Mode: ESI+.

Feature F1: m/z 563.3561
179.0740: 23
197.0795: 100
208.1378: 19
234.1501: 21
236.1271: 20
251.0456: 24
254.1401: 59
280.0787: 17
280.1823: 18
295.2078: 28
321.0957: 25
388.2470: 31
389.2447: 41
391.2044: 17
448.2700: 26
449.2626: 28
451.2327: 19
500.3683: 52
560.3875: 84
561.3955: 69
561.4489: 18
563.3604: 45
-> Tentative composition C30H52NaO8+. A better scan would help confirm this. Much of the strong signal is not assigned to this ion. Eluted at 9.2 min.

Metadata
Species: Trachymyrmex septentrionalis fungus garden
MS platform: maXis
Study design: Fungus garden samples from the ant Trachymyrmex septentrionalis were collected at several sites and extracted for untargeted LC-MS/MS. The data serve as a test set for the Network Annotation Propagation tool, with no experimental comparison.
Material: fungus garden
Extract: dichloromethane/methanol
Method: C18 reversed phase, ESI, maXis Q-TOF
Data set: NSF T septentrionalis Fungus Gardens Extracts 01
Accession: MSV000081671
